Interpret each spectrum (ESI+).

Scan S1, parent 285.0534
188.0705  100 (C11H10NO2+ (H3NO3S lost))
221.1282  79
267.1334  53
205.0971  27 (C11H13N2O2+ (SO3 lost))
267.1888  18
108.0443  17 (C6H6NO+)
153.0656  11 (C7H9N2O2+)
86.0963  7
154.0498  6 (C7H8NO3+)
146.0599  6 (C9H8NO+)
110.0600  6 (C6H8NO+)
126.0546  5 (C6H8NO2+)
155.0532  5 (C8H11OS+)
132.1020  5
Call: Ion formula probably C11H13N2O5S+. The call may need more than this one scan. Retention time: 460 s.
Chance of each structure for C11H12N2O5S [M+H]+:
- 3-(1H-indol-3-yl)-2-(sulfoamino)propanoic acid, O=C(O)C(Cc1c[nH]c2ccccc12)NS(=O)(=O)O: 0.45
- something else: 0.55

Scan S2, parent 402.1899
343.1171  100 (C19H19O6+ (C3H9N lost))
237.0754  43 (C12H13O5+)
165.0545  36 (C9H9O3+)
402.1905  30 (C22H28NO6+ precursor)
193.0497  10 (C10H9O4+)
257.0807  7 (C15H13O4+)
107.0493  5 (C7H7O+)
73.0284  4 (C3H5O2+)
72.0808  4
Call: Ion formula probably C22H28NO6+. Retention time: 581 s.

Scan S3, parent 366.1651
173.0919  100 (C7H13N2O3+)
201.0867  67 (C8H13N2O4+)
166.0860  57 (C9H12NO2+)
102.0548  30 (C4H8NO2+)
155.0813  28 (C7H11N2O2+)
120.0806  24 (C8H10N+)
277.1174  17 (C14H17N2O4+ (C3H7NO2 lost))
366.1610  14
251.1494  7
86.0963  7 (C5H12N+)
231.1129  4 (C13H15N2O2+)
84.0444  4 (C4H6NO+)
237.1221  3
183.0762  3
Call: Tentatively Glu-Ala-Phe, CC(NC(=O)C(N)CCC(=O)O)C(=O)NC(Cc1ccccc1)C(=O)O or a related isomer (C17H23N3O6, [M+H]+). Retention time: 511 s.
Chance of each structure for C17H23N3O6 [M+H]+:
- Glu-Ala-Phe, CC(NC(=O)C(N)CCC(=O)O)C(=O)NC(Cc1ccccc1)C(=O)O: 0.19
- Ala-Glu-Phe, CC(N)C(=O)NC(CCC(=O)O)C(=O)NC(Cc1ccccc1)C(=O)O: 0.09
- something else: 0.72

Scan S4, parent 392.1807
116.0705  100 (C5H10NO2+)
249.1228  68 (C13H17N2O3+)
120.0806  63 (C8H10N+)
277.1182  40 (C14H17N2O4+)
227.1021  11 (C10H15N2O4+)
70.0652  10 (C4H8N+)
392.1755  9
102.0549  8 (C4H8NO2+)
186.0905  6 (C12H12NO+)
86.0960  4
149.0233  3
Call: [M+H]+ of C19H25N3O6; probably Phe-Glu-Pro, NC(Cc1ccccc1)C(=O)NC(CCC(=O)O)C(=O)N1CCCC1C(=O)O or a near isomer. Likely class: Carboxylic acids and derivatives. Retention time: 510 s.
Chance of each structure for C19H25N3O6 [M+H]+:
- Phe-Glu-Pro, NC(Cc1ccccc1)C(=O)NC(CCC(=O)O)C(=O)N1CCCC1C(=O)O: 0.74
- something else: 0.26

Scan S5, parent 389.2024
240.0976  100 (C10H14N3O4+)
129.0657  44 (C5H9N2O2+)
132.1019  41 (C6H14NO2+)
212.1027  37 (C9H14N3O3+)
86.0963  35 (C5H12N+)
243.1332  30 (C11H19N2O4+)
84.0442  30 (C4H6NO+)
102.0549  28 (C4H8NO2+)
258.1082  25 (C10H16N3O5+)
371.1901  19
354.1660  17 (C16H24N3O6+ (H2O + NH3 lost))
147.0764  16 (C5H11N2O3+)
129.1020  13 (C6H13N2O+)
241.0819  12 (C10H13N2O5+)
Call: Tentatively Glu-Gln-Leu, CC(C)CC(NC(=O)C(CCC(N)=O)NC(=O)C(N)CCC(=O)O)C(=O)O or a related isomer (C16H28N4O7, [M+H]+). Retention time: 475 s.
Chance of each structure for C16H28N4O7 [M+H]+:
- Glu-Gln-Leu, CC(C)CC(NC(=O)C(CCC(N)=O)NC(=O)C(N)CCC(=O)O)C(=O)O: 0.24
- Glu-Gln-Ile, CCC(C)C(NC(=O)C(CCC(N)=O)NC(=O)C(N)CCC(=O)O)C(=O)O: 0.06
- Gln-Glu-Leu, CC(C)CC(NC(=O)C(CCC(=O)O)NC(=O)C(N)CCC(N)=O)C(=O)O: 0.03
- something else: 0.67

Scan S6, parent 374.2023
243.1087  100 (C9H15N4O4+)
132.0766  99 (C4H10N3O2+)
226.0821  64 (C9H12N3O4+)
87.0552  44 (C3H7N2O+)
294.1446  34 (C14H20N3O4+ (CH8N2O2 lost))
339.1660  30 (C15H23N4O5+ (H2O + NH3 lost))
86.0963  26 (C5H12N+)
340.1506  26
298.1398  26 (C13H20N3O5+ (C2H8N2O lost))
209.0554  23
277.1187  20 (C14H17N2O4+ (CH11N3O2 lost))
242.1493  17 (C11H20N3O3+)
115.0503  15 (C4H7N2O2+)
357.1764  15 (C15H25N4O6+ (NH3 lost))
Call: Tentatively Asn-Gln-Ile, CCC(C)C(NC(=O)C(CCC(N)=O)NC(=O)C(N)CC(N)=O)C(=O)O or a related isomer (C15H27N5O6, [M+H]+). Retention time: 456 s.
Chance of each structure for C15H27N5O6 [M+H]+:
- Asn-Gln-Ile, CCC(C)C(NC(=O)C(CCC(N)=O)NC(=O)C(N)CC(N)=O)C(=O)O: 0.20
- Asn-Gln-Leu, CC(C)CC(NC(=O)C(CCC(N)=O)NC(=O)C(N)CC(N)=O)C(=O)O: 0.11
- something else: 0.69

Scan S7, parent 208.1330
208.1330  100 (C12H18NO2+ precursor)
108.0807  29 (C7H10N+)
101.0597  11 (C5H9O2+)
55.0545  4 (C4H7+)
83.0491  2 (C5H7O+)
Call: Likely formula C12H18NO2 ([M]+, ion C12H18NO2+). Retention time: 450 s.

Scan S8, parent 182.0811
164.0704  100 (C9H10NO2+ (H2O lost))
136.0753  43 (C8H10NO+ (CH2O2 lost))
182.0808  24 (C9H12NO3+ precursor)
139.9817  19
116.9659  13
164.1070  9
140.0704  5 (C7H10NO2+ (C2H2O lost))
140.9513  5
154.0863  4
139.0735  4
Call: Likely formula C9H11NO3 ([M+H]+, ion C9H12NO3+). Retention time: 573 s.
Chance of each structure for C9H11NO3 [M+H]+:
- Tyrosine, NC(Cc1ccc(O)cc1)C(=O)O: 0.13
- something else: 0.87

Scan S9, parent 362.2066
116.0705  100 (C5H10NO2+)
219.1489  70 (C13H19N2O+)
120.0808  49 (C8H10N+)
247.1439  22 (C14H19N2O2+)
72.0808  19 (C4H10N+)
70.0651  11 (C4H8N+)
316.1641  5
362.2112  4 (C19H28N3O4+ precursor)
92.0816  4
344.1179  3
86.0966  3
Call: Tentatively Phe-Val-Pro, CC(C)C(NC(=O)C(N)Cc1ccccc1)C(=O)N1CCCC1C(=O)O or a related isomer (C19H27N3O4, [M+H]+). Retention time: 537 s.
Chance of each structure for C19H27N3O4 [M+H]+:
- Phe-Val-Pro, CC(C)C(NC(=O)C(N)Cc1ccccc1)C(=O)N1CCCC1C(=O)O: 0.09
- Val-Phe-Pro, CC(C)C(N)C(=O)NC(Cc1ccccc1)C(=O)N1CCCC1C(=O)O: 0.07
- something else: 0.84

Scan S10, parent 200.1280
200.1276  100 (C10H18NO3+ precursor)
154.1224  22 (C9H16NO+ (CH2O2 lost))
86.0963  13 (C5H12N+)
155.1180  7
171.0846  4
154.0862  3 (C8H12NO2+ (C2H6O lost))
74.0964  3 (C4H12N+)
141.1020  3
183.1124  3
99.0802  3 (C6H11O+)
87.0550  3
182.0814  2
124.1115  2 (C8H14N+ (C2H4O3 lost))
128.9505  2
Call: Likely formula C10H17NO3 ([M+H]+, ion C10H18NO3+). Retention time: 503 s.

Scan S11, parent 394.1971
219.1490  100 (C13H19N2O+)
120.0807  96 (C8H10N+)
72.0807  50 (C4H10N+)
295.1286  47 (C14H19N2O5+ (C5H9NO lost))
247.1437  39 (C14H19N2O2+)
148.0605  17 (C5H10NO4+)
394.1965  6 (C19H28N3O6+ precursor)
Call: Likely formula C19H27N3O6 ([M+H]+, ion C19H28N3O6+). This scan alone may not settle the call. Retention time: 494 s.
Chance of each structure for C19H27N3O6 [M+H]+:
- Phe-Val-Glu, CC(C)C(NC(=O)C(N)Cc1ccccc1)C(=O)NC(CCC(=O)O)C(=O)O: 0.17
- Val-Phe-Glu, CC(C)C(N)C(=O)NC(Cc1ccccc1)C(=O)NC(CCC(=O)O)C(=O)O: 0.04
- something else: 0.79

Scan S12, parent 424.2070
215.1389  100 (C10H19N2O3+)
86.0963  92 (C5H12N+)
243.1337  66 (C11H19N2O4+)
166.0862  48 (C9H12NO2+)
182.0811  35 (C9H12NO3+)
293.1129  33 (C14H17N2O5+)
120.0807  18 (C8H10N+)
102.0548  14 (C4H8NO2+)
231.0970  13 (C9H15N2O5+)
247.1073  11 (C13H15N2O3+)
84.0443  11 (C4H6NO+)
241.0817  11 (C10H13N2O5+)
197.1280  11 (C10H17N2O2+)
136.0757  10 (C8H10NO+)
Call: Tentatively Ile-Glu-Tyr, CCC(C)C(N)C(=O)NC(CCC(=O)O)C(=O)NC(Cc1ccc(O)cc1)C(=O)O or a related isomer (C20H29N3O7, [M+H]+). Retention time: 509 s.

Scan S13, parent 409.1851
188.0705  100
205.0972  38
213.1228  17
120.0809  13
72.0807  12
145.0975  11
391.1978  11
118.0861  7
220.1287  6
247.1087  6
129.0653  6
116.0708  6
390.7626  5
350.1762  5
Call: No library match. Formula: undetermined. Fragments with one fitting formula: 145.0975 C6H13N2O2+, 129.0653 C5H9N2O2+, 120.0809 C8H10N+, 118.0861 C5H12NO2+, 116.0708 C5H10NO2+, 72.0807 C4H10N+. Retention time: 486 s.

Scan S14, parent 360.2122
185.1647  100 (C10H21N2O+)
86.0963  65 (C5H12N+)
213.1595  48 (C11H21N2O2+)
247.1285  27 (C10H19N2O5+)
72.0807  20 (C4H10N+)
148.0603  16 (C5H10NO4+)
Call: Tentatively Ile-Val-Glu, CCC(C)C(N)C(=O)NC(C(=O)NC(CCC(=O)O)C(=O)O)C(C)C or a related isomer (C16H29N3O6, [M+H]+). Likely class: Polypeptides. Retention time: 449 s.
Chance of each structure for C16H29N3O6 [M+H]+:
- Leu-Val-Glu, CC(C)CC(N)C(=O)NC(C(=O)NC(CCC(=O)O)C(=O)O)C(C)C: 0.18
- Ile-Val-Glu, CCC(C)C(N)C(=O)NC(C(=O)NC(CCC(=O)O)C(=O)O)C(C)C: 0.09
- Val-Leu-Glu, CC(C)CC(NC(=O)C(N)C(C)C)C(=O)NC(CCC(=O)O)C(=O)O: 0.04
- something else: 0.69

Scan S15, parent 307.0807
247.0598  100 (C13H11O5+ (C2H4O2 lost))
101.0234  18 (C4H5O3+)
233.0445  17 (C12H9O5+ (C3H6O2 lost))
229.0493  15 (C13H9O4+ (C2H6O3 lost))
307.0829  14 (C15H15O7+ precursor)
219.0653  11 (C12H11O4+ (C3H4O3 lost))
116.0706  11
289.0694  8
96.0443  7
207.0650  7 (C11H11O4+)
161.0599  5 (C10H9O2+)
70.0651  5
201.0544  4 (C12H9O3+)
191.0703  4
Call: Likely formula C15H14O7 ([M+H]+, ion C15H15O7+). Retention time: 540 s.
Chance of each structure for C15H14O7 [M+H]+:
- COC(=O)C1(C2CCC(=O)O2)CC(=O)c2c(O)cccc2O1: 0.22
- COC(=O)C12Oc3cccc(O)c3C(O)=C1C(=O)CCC2O: 0.03
- something else: 0.75

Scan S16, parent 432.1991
207.0649  100 (C11H11O4+)
373.1274  55 (C20H21O7+ (C3H9N lost))
432.2028  18 (C23H30NO7+ precursor)
Call: Ion formula probably C23H30NO7+. Retention time: 559 s.

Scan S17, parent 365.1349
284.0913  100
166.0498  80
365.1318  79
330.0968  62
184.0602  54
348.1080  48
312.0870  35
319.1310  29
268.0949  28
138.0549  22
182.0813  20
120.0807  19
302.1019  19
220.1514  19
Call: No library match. Candidate ion formulas, none certain: C17H21N2O7+, score 0.48. Losses from the precursor: NH3 to 348.1080. Fragments with one fitting formula: 138.0549 C7H8NO2+, 120.0807 C8H10N+. Possible markers: 120.0807 (phenylalanine immonium). Retention time: 571 s.

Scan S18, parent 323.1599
138.0913  100 (C8H12NO+)
150.0549  63 (C8H8NO2+)
168.0654  29 (C8H10NO3+)
122.0601  17 (C7H8NO+)
288.1223  12 (C16H18NO4+ (H2O + NH3 lost))
287.1385  10 (C16H19N2O3+ (2 H2O lost))
305.1472  7
164.0705  6 (C9H10NO2+)
124.0757  6 (C7H10NO+)
182.0807  6 (C9H12NO3+)
92.0814  5
306.1360  5
269.9967  4
Call: Ion formula probably C16H23N2O5+. This scan alone may not settle the call. Retention time: 581 s.

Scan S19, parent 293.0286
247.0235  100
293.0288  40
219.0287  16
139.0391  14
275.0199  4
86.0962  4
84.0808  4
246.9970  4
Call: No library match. Formula: undetermined. Losses from the precursor: CH2O2 to 247.0235, C2H2O3 to 219.0287. Fragments with one fitting formula: 139.0391 C7H7O3+. Retention time: 536 s.

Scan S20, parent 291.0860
139.0389  100 (C7H7O3+)
123.0439  49 (C7H7O2+)
98.0964  25
132.0842  24
165.0544  24 (C9H9O3+)
291.0871  17 (C15H15O6+ precursor)
147.0440  13 (C9H7O2+)
207.0650  10 (C11H11O4+ (C4H4O2 lost))
84.0807  8
273.0739  8
231.0649  6 (C13H11O4+ (C2H4O2 lost))
273.1232  6
274.1070  4
166.0861  4
Call: Likely epicatechin, Oc1cc(O)c2c(c1)OC(c1ccc(O)c(O)c1)C(O)C2 (C15H14O6, [M+H]+). Likely class: Flavonoids. Retention time: 545 s.
Chance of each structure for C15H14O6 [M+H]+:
- epicatechin, Oc1cc(O)c2c(c1)OC(c1ccc(O)c(O)c1)C(O)C2: 0.80
- something else: 0.20

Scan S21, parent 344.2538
86.0963  100 (C5H12N+)
199.1804  84 (C11H23N2O+)
227.1752  39 (C12H23N2O2+)
231.1702  26 (C11H23N2O3+)
Call: Tentatively Leu-Ile-Val, CCC(C)C(NC(=O)C(N)CC(C)C)C(=O)NC(C(=O)O)C(C)C or a related isomer (C17H33N3O4, [M+H]+). Retention time: 577 s.
Chance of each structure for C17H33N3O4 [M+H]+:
- Ile-Ile-Val, CCC(C)C(N)C(=O)NC(C(=O)NC(C(=O)O)C(C)C)C(C)CC: 0.18
- Leu-Ile-Val, CCC(C)C(NC(=O)C(N)CC(C)C)C(=O)NC(C(=O)O)C(C)C: 0.07
- Ile-Leu-Val, CCC(C)C(N)C(=O)NC(CC(C)C)C(=O)NC(C(=O)O)C(C)C: 0.07
- Leu-Leu-Val, CC(C)CC(N)C(=O)NC(CC(C)C)C(=O)NC(C(=O)O)C(C)C: 0.05
- something else: 0.63

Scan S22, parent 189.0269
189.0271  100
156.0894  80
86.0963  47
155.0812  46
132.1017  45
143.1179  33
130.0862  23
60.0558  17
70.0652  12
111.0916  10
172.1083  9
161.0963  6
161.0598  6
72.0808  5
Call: The ion is C7H6N2NaO3+. Another ion of the same compound would help confirm this. Some main peaks are unassigned, so the spectrum may be mixed. Retention time: 467 s.

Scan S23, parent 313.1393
278.1020  100 (C14H16NO5+ (H2O + NH3 lost))
236.0917  92 (C12H14NO4+ (C2H7NO2 lost))
260.0920  61 (C14H14NO4+ (2 H2O + NH3 lost))
235.1083  22 (C12H15N2O3+ (C2H6O3 lost))
250.1075  19 (C13H16NO4+ (CH5NO2 lost))
192.1018  16 (C11H14NO2+)
253.1172  15 (C12H17N2O4+ (C2H4O2 lost))
218.0809  13 (C12H12NO3+ (C2H9NO3 lost))
277.1176  9 (C14H17N2O4+ (2 H2O lost))
234.1115  8 (C13H16NO3+ (CH5NO3 lost))
208.0968  8 (C11H14NO3+)
229.1298  8
86.0963  7 (C5H12N+)
84.0808  7 (C5H10N+)
Call: Likely formula C14H20N2O6 ([M+H]+, ion C14H21N2O6+). Retention time: 496 s.

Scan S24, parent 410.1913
201.1231  100 (C9H17N2O3+)
182.0810  19 (C9H12NO3+)
86.0963  16 (C5H12N+)
229.1177  16 (C10H17N2O4+)
136.0755  10 (C8H10NO+)
183.1138  6
165.0548  5 (C9H9O3+)
70.0651  4
338.7051  3
Call: Tentatively Asp-Ile-Tyr, CCC(C)C(NC(=O)C(N)CC(=O)O)C(=O)NC(Cc1ccc(O)cc1)C(=O)O or a related isomer (C19H27N3O7, [M+H]+). Likely class: Polypeptides. Retention time: 529 s.
Chance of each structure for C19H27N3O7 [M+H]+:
- Asp-Ile-Tyr, CCC(C)C(NC(=O)C(N)CC(=O)O)C(=O)NC(Cc1ccc(O)cc1)C(=O)O: 0.32
- Asp-Leu-Tyr, CC(C)CC(NC(=O)C(N)CC(=O)O)C(=O)NC(Cc1ccc(O)cc1)C(=O)O: 0.08
- something else: 0.60

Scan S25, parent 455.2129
223.0711  100 (C10H11N2O4+)
116.0705  43 (C5H10NO2+)
322.1396  42 (C15H20N3O5+)
294.1447  29 (C14H20N3O4+)
195.0761  12 (C9H11N2O3+)
437.2035  6 (C20H29N4O7+ (H2O lost))
72.0809  5 (C4H10N+)
70.0653  4 (C4H8N+)
232.1442  3
Call: Ion formula probably C20H31N4O8+. The call may need more than this one scan. Retention time: 494 s.

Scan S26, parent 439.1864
439.1857  100 (C24H27N2O6+ precursor)
422.1595  42 (C24H24NO6+ (NH3 lost))
201.0544  23 (C12H9O3+)
256.0605  22 (C14H10NO4+)
298.1064  21 (C17H16NO4+)
323.0904  17 (C19H15O5+)
72.0809  10 (C4H10N+)
315.1337  9 (C17H19N2O4+)
394.1662  4
291.0677  4
397.8880  3
398.8188  3
326.2382  3
70.0653  2 (C4H8N+)
Call: Likely formula C24H26N2O6 ([M+H]+, ion C24H27N2O6+). Retention time: 582 s.

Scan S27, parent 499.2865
384.2236  100 (C17H30N5O5+)
72.0807  98 (C4H10N+)
285.1554  88 (C12H21N4O4+)
366.2134  72 (C17H28N5O4+)
339.2020  71 (C16H27N4O4+)
228.1341  60 (C10H18N3O3+)
116.0705  58 (C5H10NO2+)
129.1021  56 (C6H13N2O+)
200.1393  53 (C9H18N3O2+)
338.2180  40
356.2289  38 (C16H30N5O4+)
267.1449  27 (C12H19N4O3+)
183.1124  25 (C9H15N2O2+)
210.1235  22 (C10H16N3O2+)
Call: Likely formula C22H38N6O7 ([M+H]+, ion C22H39N6O7+). Retention time: 515 s.
Chance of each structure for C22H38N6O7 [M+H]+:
- CC(C)C(NC(=O)C(N)CCC(N)=O)C(=O)NCC(=O)NC(C(=O)N1CCCC1C(=O)O)C(C)C (in silico): 0.12
- something else: 0.88

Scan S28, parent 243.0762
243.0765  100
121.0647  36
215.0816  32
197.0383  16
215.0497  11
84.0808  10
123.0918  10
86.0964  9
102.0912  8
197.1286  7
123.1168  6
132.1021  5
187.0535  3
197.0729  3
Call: Ion formula probably C13H11N2O3+. Retention time: 495 s.

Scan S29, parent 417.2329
86.0964  100 (C5H12N+)
72.0808  51 (C4H10N+)
110.0714  40 (C5H8N3+)
252.1530  36
231.1700  35 (C11H23N2O3+)
224.1578  34
187.0714  32 (C7H11N2O4+)
201.1234  32 (C9H17N2O3+)
251.1498  24 (C12H19N4O2+)
229.1178  24 (C10H17N2O4+)
223.1557  21 (C11H19N4O+)
189.1232  20 (C8H17N2O3+)
215.1392  10 (C10H19N2O3+)
258.1427  10
Call: Likely formula C18H32N4O7 ([M+H]+, ion C18H33N4O7+). This scan alone may not settle the call. Retention time: 534 s.

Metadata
Source: Homo sapiens
Material: stool
Treatment: omnivore diet
Method: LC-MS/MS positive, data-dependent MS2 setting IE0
Extract: wet
Dataset: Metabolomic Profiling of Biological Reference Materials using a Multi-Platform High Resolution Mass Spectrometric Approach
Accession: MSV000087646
